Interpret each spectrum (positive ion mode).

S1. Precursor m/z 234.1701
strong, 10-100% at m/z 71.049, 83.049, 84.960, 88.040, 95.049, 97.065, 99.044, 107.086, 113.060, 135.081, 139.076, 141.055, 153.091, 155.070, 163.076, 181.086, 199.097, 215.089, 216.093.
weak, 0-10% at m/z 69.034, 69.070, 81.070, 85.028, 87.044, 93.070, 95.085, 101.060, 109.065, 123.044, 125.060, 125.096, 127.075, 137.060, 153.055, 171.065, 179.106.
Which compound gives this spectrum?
C11H24NO4+; most likely C11H20O4 as [M+NH4]+. No structure assigned. tR 31 s.

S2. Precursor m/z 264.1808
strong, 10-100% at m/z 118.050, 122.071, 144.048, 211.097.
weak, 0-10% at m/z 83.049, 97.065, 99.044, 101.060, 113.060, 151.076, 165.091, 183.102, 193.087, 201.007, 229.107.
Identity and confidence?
Best ion formula, uncertain: C12H26NO5+. This ion alone may not settle the call. tR 30 s.

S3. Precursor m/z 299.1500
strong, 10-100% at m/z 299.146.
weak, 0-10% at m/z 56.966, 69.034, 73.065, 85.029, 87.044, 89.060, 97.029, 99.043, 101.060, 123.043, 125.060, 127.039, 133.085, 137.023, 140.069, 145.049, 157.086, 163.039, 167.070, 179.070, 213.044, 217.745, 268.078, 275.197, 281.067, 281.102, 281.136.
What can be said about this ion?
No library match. Candidate ion formulas, none certain: C15H23O6+ (72% of fragment height). If right, neutral C15H22O6, [M+H]+. If C15H23O6+: main product ions: 179.070 C10H11O3+, 167.070 C9H11O3+, 163.039 C9H7O3+, 157.086 C8H13O3+, 145.049 C6H9O4+, 137.023 C7H5O3+, 133.085 C6H13O3+, 127.039 C6H7O3+, 125.060 C7H9O2+, 101.060 C5H9O2+, 97.029 C5H5O2+, 89.060 C4H9O2+, 87.044 C4H7O2+, 85.029 C4H5O2+, 73.065 C4H9O+, 69.034 C4H5O+. tR 32 s.

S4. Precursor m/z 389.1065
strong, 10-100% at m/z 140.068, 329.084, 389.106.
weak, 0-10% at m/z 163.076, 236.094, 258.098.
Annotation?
Best ion formula, uncertain: C14H22NaO11+. This ion alone may not settle the call. tR 30 s.

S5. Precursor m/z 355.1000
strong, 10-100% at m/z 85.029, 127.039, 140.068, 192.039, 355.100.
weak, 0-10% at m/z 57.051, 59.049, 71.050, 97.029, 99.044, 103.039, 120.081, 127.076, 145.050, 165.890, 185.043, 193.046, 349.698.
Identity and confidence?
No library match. No confident formula. Losses from the precursor: C6H10O5 to 193.046. Fragments with one fitting formula: 127.076 C7H11O2+, 127.039 C6H7O3+, 120.081 C8H10N+, 103.039 C4H7O3+, 99.044 C5H7O2+, 97.029 C5H5O2+, 85.029 C4H5O2+, 71.050 C4H7O+, 59.049 C3H7O+. tR 32 s.

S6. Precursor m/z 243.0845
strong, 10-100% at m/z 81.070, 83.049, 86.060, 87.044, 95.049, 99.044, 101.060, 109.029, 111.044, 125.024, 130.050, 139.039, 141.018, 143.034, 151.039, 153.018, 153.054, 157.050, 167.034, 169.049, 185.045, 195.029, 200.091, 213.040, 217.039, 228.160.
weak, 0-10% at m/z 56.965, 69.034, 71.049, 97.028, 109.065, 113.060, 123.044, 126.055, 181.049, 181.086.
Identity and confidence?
Best ion formula, uncertain: C9H16NaO6+. This ion alone may not settle the call. (p = 0.87). tR 32 s.
Assigned peaks: m/z 69.034 C4H5O+ | m/z 71.049 C4H7O+ | m/z 81.070 C6H9+ | m/z 83.049 C5H7O+ | m/z 87.044 C4H7O2+ | m/z 95.049 C6H7O+ | m/z 97.028 C5H5O2+ | m/z 99.044 C5H7O2+ | m/z 101.060 C5H9O2+ | m/z 109.029 C6H5O2+ | m/z 109.065 C7H9O+ | m/z 111.044 C6H7O2+ | m/z 113.060 C6H9O2+ | m/z 123.044 C7H7O2+ | m/z 125.024 C6H5O3+ | m/z 139.039 C7H7O3+ | m/z 141.018 C6H5O4+ | m/z 143.034 C6H7O4+ | m/z 151.039 C8H7O3+ | m/z 153.054 C8H9O3+ | m/z 157.050 C7H9O4+ | m/z 169.049 C8H9O4+

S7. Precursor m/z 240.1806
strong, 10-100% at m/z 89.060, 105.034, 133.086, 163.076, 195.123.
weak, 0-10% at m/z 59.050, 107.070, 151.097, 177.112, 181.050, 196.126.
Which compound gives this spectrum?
Likely 3,6,9,12-Tetraoxatetradecan-1-ol, CCOCCOCCOCCOCCO (C10H22O5, [M+NH4]+). Class: Organooxygen compounds. (p = 0.72). tR 31 s.
Candidates for C10H22O5 [M+NH4]+, with the chance of each: 3,6,9,12-Tetraoxatetradecan-1-ol, CCOCCOCCOCCOCCO 72% | none of these 28%
Assigned peaks: m/z 59.050 C3H7O+ | m/z 89.060 C4H9O2+ | m/z 107.070 C4H11O3+ | m/z 151.097 C6H15O4+ | m/z 177.112 C8H17O4+ | m/z 195.123 C8H19O5+

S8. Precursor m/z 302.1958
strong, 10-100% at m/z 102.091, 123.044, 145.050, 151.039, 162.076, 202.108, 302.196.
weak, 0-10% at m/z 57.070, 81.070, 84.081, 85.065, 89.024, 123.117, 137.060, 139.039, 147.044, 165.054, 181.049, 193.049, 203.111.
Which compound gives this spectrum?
Best ion formula, uncertain: C15H28NO5+. (p = 0.56). tR 31 s.
Candidates for C15H27NO5 [M+H]+, with the chance of each: CC1(C)CC(O)CC(C)(C)N1CCOC(=O)CCC(=O)O 22% | CC1(C)CC(O)CC(C)(C)N1CCOC(=O)CCOC=O 8% | none of these 70%
Assigned peaks: m/z 57.070 C4H9+ | m/z 81.070 C6H9+ | m/z 84.081 C5H10N+ | m/z 85.065 C5H9O+ | m/z 89.024 C3H5O3+ | m/z 102.091 C5H12NO+ | m/z 123.044 C7H7O2+ | m/z 123.117 C9H15+ | m/z 137.060 C8H9O2+ | m/z 139.039 C7H7O3+ | m/z 145.050 C6H9O4+ | m/z 147.044 C9H7O2+ | m/z 151.039 C8H7O3+ | m/z 162.076 C6H12NO4+ | m/z 165.054 C9H9O3+ | m/z 202.108 C9H16NO4+ | m/z 302.196 precursor

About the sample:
Organism: Homo sapiens
Instrument: Q Exactive
Extract: ethanol-water (9:1)
Method: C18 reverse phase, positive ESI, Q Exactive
Material: oral cavity swab
Time: day 1
